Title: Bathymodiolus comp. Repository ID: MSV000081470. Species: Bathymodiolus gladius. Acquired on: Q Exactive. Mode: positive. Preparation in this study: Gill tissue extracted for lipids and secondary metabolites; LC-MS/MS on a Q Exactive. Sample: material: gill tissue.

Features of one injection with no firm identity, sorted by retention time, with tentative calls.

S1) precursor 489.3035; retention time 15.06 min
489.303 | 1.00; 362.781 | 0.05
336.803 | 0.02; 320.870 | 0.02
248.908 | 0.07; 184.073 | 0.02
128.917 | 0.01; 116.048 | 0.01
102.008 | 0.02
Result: Composition C23H46NaO9+; not identified further. Another ion of the same compound would help confirm this.

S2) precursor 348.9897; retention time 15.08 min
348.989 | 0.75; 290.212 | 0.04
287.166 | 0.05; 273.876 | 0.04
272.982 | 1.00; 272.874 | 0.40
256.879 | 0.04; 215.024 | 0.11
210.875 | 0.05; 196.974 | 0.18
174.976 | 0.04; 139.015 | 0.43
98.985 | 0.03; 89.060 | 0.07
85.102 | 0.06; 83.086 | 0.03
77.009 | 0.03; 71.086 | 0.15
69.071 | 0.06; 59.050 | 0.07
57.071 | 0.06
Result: Composition C9H18Cl3NaO4P+; not identified further.

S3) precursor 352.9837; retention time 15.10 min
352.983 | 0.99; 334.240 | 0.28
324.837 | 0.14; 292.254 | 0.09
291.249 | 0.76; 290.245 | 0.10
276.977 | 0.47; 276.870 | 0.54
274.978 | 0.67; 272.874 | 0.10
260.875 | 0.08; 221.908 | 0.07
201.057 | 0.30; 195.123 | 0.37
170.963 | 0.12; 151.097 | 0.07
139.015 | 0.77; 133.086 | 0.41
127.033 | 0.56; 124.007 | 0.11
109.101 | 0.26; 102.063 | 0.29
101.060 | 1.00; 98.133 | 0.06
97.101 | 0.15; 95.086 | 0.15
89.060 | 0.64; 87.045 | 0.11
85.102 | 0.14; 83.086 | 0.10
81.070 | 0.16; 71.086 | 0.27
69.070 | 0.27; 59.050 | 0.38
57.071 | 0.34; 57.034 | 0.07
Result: Fragments with one fitting formula: 151.097 C6H15O4+, 133.086 C6H13O3+, 101.060 C5H9O2+, 97.101 C7H13+, 95.086 C7H11+, 89.060 C4H9O2+, 87.045 C4H7O2+, 85.102 C6H13+, 83.086 C6H11+, 81.070 C6H9+, 71.086 C5H11+, 69.070 C5H9+, 59.050 C3H7O+, 57.071 C4H9+.

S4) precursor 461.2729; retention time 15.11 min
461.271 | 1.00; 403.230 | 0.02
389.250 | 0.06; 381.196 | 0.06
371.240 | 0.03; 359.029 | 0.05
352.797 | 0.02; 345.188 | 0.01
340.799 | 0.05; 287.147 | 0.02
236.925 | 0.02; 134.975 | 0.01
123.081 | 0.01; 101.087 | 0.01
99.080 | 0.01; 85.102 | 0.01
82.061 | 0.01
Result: Reads as siloxane background ion. This scan alone may not settle the call.

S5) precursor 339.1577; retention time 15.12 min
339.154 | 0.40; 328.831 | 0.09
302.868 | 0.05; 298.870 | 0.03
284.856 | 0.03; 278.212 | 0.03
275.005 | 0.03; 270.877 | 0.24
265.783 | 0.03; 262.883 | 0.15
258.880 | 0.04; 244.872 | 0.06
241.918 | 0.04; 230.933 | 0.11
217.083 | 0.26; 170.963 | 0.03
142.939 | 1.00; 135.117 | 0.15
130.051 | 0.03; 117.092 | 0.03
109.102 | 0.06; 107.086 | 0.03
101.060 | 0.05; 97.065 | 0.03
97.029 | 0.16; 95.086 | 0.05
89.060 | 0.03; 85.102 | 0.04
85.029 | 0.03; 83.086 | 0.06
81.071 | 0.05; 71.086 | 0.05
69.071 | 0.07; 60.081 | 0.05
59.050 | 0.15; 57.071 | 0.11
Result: Fragments with one fitting formula: 135.117 C10H15+, 109.102 C8H13+, 97.029 C5H5O2+, 95.086 C7H11+, 83.086 C6H11+.

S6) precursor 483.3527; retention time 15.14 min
311.259 | 0.04; 175.133 | 0.03
133.086 | 0.06 C6H13O3+; 117.091 | 0.22 C6H13O2+
115.076 | 0.04; 101.060 | 0.19 C5H9O2+
89.060 | 0.10 C4H9O2+; 85.102 | 0.02
59.050 | 1.00 C3H7O+; 57.034 | 0.08 C3H5O+
Result: Tentatively PPG (8), CC(O)COC(C)COC(C)COC(C)COC(C)COC(C)COC(C)COC(C)CO (C24H50O9, [M+H]+). Class: Organooxygen compounds.
Possible structures for C24H50O9 [M+H]+ (probability): PPG (8), CC(O)COC(C)COC(C)COC(C)COC(C)COC(C)COC(C)COC(C)CO, p=0.58; other, p=0.42

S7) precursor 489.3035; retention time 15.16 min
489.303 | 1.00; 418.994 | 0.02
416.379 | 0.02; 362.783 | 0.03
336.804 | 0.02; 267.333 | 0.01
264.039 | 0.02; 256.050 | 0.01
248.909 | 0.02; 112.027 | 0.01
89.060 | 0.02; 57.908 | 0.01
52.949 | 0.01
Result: Composition C23H46NaO9+; not identified further. Another ion of the same compound would help confirm this.

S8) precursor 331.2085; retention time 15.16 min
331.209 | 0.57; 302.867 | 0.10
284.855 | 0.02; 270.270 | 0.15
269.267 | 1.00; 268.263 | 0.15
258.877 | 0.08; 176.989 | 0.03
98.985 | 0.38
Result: Tentative composition C15H32NaO6+. Another ion of the same compound would help confirm this. Some main peaks are unassigned, so the spectrum may be mixed.

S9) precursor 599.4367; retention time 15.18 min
471.074 | 0.04; 426.339 | 0.04
307.883 | 0.03; 180.033 | 0.04
165.948 | 0.04; 133.086 | 0.05 C6H13O3+
117.091 | 0.09 C6H13O2+; 115.075 | 0.04 C6H11O2+
101.060 | 0.19 C5H9O2+; 90.023 | 0.04
89.060 | 0.17 C4H9O2+; 67.099 | 0.18
67.095 | 0.09; 59.050 | 1.00 C3H7O+
Result: Tentatively CC(O)COC(C)COC(C)COC(C)COC(C)COCC(C)OCC(C)OCC(C)OCC(C)OCC(C)O or a related isomer (C30H62O11, [M+H]+). Class: Organooxygen compounds.
Possible structures for C30H62O11 [M+H]+ (probability): PPG (10), CC(O)COC(C)COC(C)COC(C)COC(C)COC(C)COC(C)COC(C)COC(C)COC(C)CO, p=0.30; CC(O)COC(C)COC(C)COC(C)COC(C)COCC(C)OCC(C)OCC(C)OCC(C)OCC(C)O, p=0.13; other, p=0.57

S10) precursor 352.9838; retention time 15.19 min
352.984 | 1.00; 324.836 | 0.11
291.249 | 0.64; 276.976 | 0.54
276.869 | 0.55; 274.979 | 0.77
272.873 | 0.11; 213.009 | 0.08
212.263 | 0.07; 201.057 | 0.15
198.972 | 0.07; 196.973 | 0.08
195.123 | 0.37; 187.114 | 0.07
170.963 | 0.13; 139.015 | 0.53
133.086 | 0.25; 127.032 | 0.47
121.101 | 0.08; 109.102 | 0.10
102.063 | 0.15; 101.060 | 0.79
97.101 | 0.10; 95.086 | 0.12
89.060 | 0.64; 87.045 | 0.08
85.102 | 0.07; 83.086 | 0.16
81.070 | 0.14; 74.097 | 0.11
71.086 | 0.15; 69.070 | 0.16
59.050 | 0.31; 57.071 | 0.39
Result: Fragments with one fitting formula: 133.086 C6H13O3+, 121.101 C9H13+, 109.102 C8H13+, 101.060 C5H9O2+, 97.101 C7H13+, 95.086 C7H11+, 89.060 C4H9O2+, 85.102 C6H13+, 83.086 C6H11+, 81.070 C6H9+, 74.097 C4H12N+, 71.086 C5H11+, 69.070 C5H9+.

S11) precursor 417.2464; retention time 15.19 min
417.247 | 1.00 C19H38NaO8+ (precursor); 371.242 | 0.08 C18H36NaO6+ (loss of CH2O2)
355.184 | 0.02; 292.933 | 0.01
185.085 | 0.01; 177.071 | 0.01
170.979 | 0.01; 111.117 | 0.02 C8H15+
89.060 | 0.02 C4H9O2+; 69.070 | 0.01 C5H9+
59.050 | 0.02 C3H7O+
Result: Tentative composition C19H38NaO8+. This scan alone may not settle the call.

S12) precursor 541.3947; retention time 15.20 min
456.733 | 0.02; 216.206 | 0.02
182.777 | 0.02; 122.030 | 0.02
117.091 | 0.19 C6H13O2+; 115.076 | 0.04
101.060 | 0.22 C5H9O2+; 99.044 | 0.02
59.050 | 1.00 C3H7O+; 57.034 | 0.04 C3H5O+
Result: Likely PPG (9), CC(O)COC(C)COC(C)COC(C)COC(C)COC(C)COC(C)COC(C)COC(C)CO (C27H56O10, [M+H]+). Class: Organooxygen compounds.
Possible structures for C27H56O10 [M+H]+ (probability): PPG (9), CC(O)COC(C)COC(C)COC(C)COC(C)COC(C)COC(C)COC(C)COC(C)CO, p=0.71; other, p=0.29

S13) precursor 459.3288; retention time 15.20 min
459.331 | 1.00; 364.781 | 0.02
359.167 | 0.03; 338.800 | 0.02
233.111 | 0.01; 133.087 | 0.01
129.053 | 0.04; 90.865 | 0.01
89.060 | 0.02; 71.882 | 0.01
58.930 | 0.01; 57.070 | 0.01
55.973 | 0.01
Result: Tentative composition C23H48NaO7+.

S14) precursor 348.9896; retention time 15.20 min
348.990 | 0.72 C9H18Cl3NaO4P+ (precursor); 313.014 | 0.04
290.211 | 0.05; 273.984 | 0.03
273.877 | 0.05; 272.982 | 1.00 C6H13Cl2NaO4P+ (loss of C3H5Cl)
272.873 | 0.37; 237.005 | 0.03
217.194 | 0.03; 215.025 | 0.05
210.874 | 0.10; 196.975 | 0.18
139.015 | 0.39; 123.055 | 0.04
109.102 | 0.03; 101.060 | 0.06
97.029 | 0.04; 89.060 | 0.05
85.102 | 0.14 C6H13+; 83.086 | 0.03
81.070 | 0.03; 71.086 | 0.09 C5H11+
69.071 | 0.05 C5H9+; 59.050 | 0.05 C3H7O+
57.071 | 0.18 C4H9+
Result: [M+Na]+ of C9H18Cl3O4P; probably Tris(1-chloro-2-propyl)phosphate, CC(CCl)OP(=O)(OC(C)CCl)OC(C)CCl or a near isomer. Class: Organic phosphoric acids and derivatives.
Possible structures for C9H18Cl3O4P [M+Na]+ (probability): Tris(1-chloro-2-propyl)phosphate, CC(CCl)OP(=O)(OC(C)CCl)OC(C)CCl, p=0.47; Tris(3-chloropropyl) phosphate, O=P(OCCCCl)(OCCCCl)OCCCCl, p=0.09; Tris(2-chloropropyl) phosphate, CC(Cl)COP(=O)(OCC(C)Cl)OCC(C)Cl, p=0.06; bis(1-chloropropan-2-yl) 2-chloropropyl phosphate, CC(Cl)COP(=O)(OC(C)CCl)OC(C)CCl, p=0.05; other, p=0.33

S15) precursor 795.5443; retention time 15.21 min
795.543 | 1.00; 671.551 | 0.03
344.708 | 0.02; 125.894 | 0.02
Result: Tentative composition C39H80NaO14+. Another ion of the same compound would help confirm this.
